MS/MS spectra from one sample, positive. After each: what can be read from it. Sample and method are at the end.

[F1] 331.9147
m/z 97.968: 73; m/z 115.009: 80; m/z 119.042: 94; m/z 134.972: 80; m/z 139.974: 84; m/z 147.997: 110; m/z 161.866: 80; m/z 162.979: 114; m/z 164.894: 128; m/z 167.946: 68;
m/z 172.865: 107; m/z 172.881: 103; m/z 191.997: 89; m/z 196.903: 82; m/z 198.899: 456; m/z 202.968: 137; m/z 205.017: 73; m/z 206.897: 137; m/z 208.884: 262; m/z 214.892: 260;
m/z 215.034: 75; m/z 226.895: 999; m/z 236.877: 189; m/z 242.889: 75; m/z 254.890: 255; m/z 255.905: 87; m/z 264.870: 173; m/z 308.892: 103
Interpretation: Tentative formulas, best first: C9H7BrN3O2S2+, score 0.11. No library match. Observed at 1.7 min.

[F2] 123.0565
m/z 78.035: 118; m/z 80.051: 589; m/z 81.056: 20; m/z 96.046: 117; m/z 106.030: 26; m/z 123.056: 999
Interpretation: Likely Nicotinamide, NC(=O)c1cccnc1 (C6H6N2O, [M+H]+). Likely class: Pyridines and derivatives. A better scan would help confirm this. (p = 0.77). Observed at 1.7 min.
Ranked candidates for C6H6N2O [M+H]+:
- Nicotinamide, NC(=O)c1cccnc1: 77%
- none of these: 23%
Assigned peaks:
- 78.035 C5H4N+ (CH3NO lost)
- 80.051 C5H6N+ (HNCO lost)
- 96.046 C5H6NO+ (HCN lost)
- 106.030 C6H4NO+ (NH3 lost)
- 123.056 precursor

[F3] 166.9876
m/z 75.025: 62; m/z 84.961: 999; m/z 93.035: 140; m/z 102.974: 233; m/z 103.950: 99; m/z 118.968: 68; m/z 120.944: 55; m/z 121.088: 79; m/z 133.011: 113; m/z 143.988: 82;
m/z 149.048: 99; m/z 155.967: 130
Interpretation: Likely inorganic or metal-containing ion. (p = 0.80). Observed at 1.8 min.

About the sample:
MS platform: maXis
This injection: run type: blank
Dataset: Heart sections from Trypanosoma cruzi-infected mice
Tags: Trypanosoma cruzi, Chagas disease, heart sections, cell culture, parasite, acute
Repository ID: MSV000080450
